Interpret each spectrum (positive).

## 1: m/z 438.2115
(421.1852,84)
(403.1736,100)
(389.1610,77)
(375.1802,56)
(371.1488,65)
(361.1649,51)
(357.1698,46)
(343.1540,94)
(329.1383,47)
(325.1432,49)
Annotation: Fragments: 389.1610 C21H25O7+, 375.1802 C21H27O6+, 361.1649 C20H25O6+, 357.1698 C21H25O5+, 343.1540 C20H23O5+, 329.1383 C19H21O5+. C22H32NO8+; most likely C22H28O8 as [M+NH4]+. No structure assigned. Elutes at 7.6 min.

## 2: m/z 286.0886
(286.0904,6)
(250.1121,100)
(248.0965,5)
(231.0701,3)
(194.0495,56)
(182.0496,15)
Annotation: Losses from the precursor: HCl to 250.1121. Fragments: 250.1121 C11H16N5S+, 182.0496 C6H8N5S+. C11H17ClN5S+; most likely C11H16ClN5S as [M+H]+. No structure assigned. Elutes at 7.7 min.

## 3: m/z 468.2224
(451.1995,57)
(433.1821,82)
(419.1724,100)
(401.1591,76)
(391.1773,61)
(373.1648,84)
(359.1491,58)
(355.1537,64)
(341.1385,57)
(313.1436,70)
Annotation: Peaks explained: 419.1724 C22H27O8+, 391.1773 C21H27O7+, 373.1648 C21H25O6+, 359.1491 C20H23O6+, 341.1385 C20H21O5+. C23H34NO9+; most likely C23H30O9 as [M+NH4]+. No structure assigned. Elutes at 7.6 min.

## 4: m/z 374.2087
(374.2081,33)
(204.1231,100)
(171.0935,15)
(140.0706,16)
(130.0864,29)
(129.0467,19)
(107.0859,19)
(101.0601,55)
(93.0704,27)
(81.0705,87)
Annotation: By mass alone: 140.0706 C7H10NO2+, 130.0864 C6H12NO2+, 107.0859 C8H11+, 101.0601 C5H9O2+, 93.0704 C7H9+, 81.0705 C6H9+. Tentative formulas, best first: C18H33NO5P+ (score 0.09, explains 86%). Elutes at 7.6 min.

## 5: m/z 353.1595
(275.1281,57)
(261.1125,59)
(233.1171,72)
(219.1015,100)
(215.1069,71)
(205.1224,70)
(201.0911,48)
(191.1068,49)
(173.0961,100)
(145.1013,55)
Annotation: Losses from the precursor: C6H10O5 to 191.1068, C6H12O6 to 173.0961. Assigned ions: 261.1125 C15H17O4+, 233.1171 C14H17O3+, 219.1015 C13H15O3+, 215.1069 C14H15O2+, 205.1224 C13H17O2+, 173.0961 C12H13O+. C18H25O7+; most likely C18H24O7 as [M+H]+. No structure assigned. Elutes at 7.4 min.

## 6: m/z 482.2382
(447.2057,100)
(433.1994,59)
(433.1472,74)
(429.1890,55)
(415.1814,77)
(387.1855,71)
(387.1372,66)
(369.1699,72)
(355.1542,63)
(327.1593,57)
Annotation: C24H36NO9+; most likely C24H32O9 as [M+NH4]+. No structure assigned. Elutes at 7.6 min.

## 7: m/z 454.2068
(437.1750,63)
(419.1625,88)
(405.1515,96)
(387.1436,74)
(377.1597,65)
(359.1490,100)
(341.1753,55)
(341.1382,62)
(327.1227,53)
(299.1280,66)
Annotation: Fragments: 377.1597 C20H25O7+, 359.1490 C20H23O6+. C22H32NO9+; most likely C22H28O9 as [M+NH4]+. No structure assigned. Elutes at 7.5 min.

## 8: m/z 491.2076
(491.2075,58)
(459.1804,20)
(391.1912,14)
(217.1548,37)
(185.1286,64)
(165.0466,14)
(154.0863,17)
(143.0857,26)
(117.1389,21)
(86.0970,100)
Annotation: Peaks explained: 217.1548 C10H21N2O3+, 185.1286 C9H17N2O2+, 154.0863 C8H12NO2+, 143.0857 C11H11+, 117.1389 C6H17N2+, 86.0970 C5H12N+. Tentative composition C23H37Cl2N2O5+. Elutes at 7.7 min.

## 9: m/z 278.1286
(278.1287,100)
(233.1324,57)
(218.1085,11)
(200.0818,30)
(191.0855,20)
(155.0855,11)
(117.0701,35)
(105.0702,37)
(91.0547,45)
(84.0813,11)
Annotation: Losses from the precursor: C6H6 to 200.0818. Tentative composition C17H16N3O+. This spectrum alone may not be enough to confirm it. Elutes at 7.4 min.
Structure candidates for C17H15N3O [M+H]+, most likely first: Coelenteramine, Nc1ncc(-c2ccc(O)cc2)nc1Cc1ccccc1, p=47%; other, p=53%

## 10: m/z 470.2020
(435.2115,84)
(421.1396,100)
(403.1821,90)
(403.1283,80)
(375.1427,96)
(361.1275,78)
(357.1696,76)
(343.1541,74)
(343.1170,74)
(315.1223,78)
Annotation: Fragment formulas: 357.1696 C21H25O5+, 343.1541 C20H23O5+. C22H32NO10+; most likely C22H28O10 as [M+NH4]+. No structure assigned. Elutes at 7.5 min.

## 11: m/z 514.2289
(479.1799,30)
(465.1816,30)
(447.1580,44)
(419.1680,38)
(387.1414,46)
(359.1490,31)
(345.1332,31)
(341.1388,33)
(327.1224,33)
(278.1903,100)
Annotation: Composition C24H36NO11+; not identified further. This scan alone may not settle the call. Elutes at 7.4 min.

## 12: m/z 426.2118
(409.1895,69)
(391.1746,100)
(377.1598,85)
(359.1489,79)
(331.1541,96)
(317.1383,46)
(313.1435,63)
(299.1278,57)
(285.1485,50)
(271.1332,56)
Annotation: Main product ions: 377.1598 C20H25O7+, 331.1541 C19H23O5+. C21H32NO8+; most likely C21H28O8 as [M+NH4]+. No structure assigned. Elutes at 7.6 min.

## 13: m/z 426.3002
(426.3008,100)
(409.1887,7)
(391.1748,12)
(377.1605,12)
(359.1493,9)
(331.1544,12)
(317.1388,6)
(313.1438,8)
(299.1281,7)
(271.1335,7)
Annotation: Unknown. Elutes at 7.5 min.

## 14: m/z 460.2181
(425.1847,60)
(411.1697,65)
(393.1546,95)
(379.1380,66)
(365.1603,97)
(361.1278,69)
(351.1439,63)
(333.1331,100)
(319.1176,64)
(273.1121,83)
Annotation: Peaks explained: 393.1546 C20H25O8+, 365.1603 C19H25O7+. C21H34NO10+; most likely C21H30O10 as [M+NH4]+. No structure assigned. Elutes at 7.5 min.

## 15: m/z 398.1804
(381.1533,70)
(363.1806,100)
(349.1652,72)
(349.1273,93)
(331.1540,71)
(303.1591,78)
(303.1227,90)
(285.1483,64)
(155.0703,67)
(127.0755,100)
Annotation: Assigned ions: 303.1591 C18H23O4+, 303.1227 C17H19O5+, 155.0703 C8H11O3+, 127.0755 C7H11O2+. Composition C19H28NO8+; not identified further. Elutes at 7.5 min.

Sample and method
Source given for the study: environmental samples
Instrument: Q Exactive
Preparation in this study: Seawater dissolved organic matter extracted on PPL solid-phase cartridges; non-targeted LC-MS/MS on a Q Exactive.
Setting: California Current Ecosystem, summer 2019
Extract: PPL solid-phase extraction
Material: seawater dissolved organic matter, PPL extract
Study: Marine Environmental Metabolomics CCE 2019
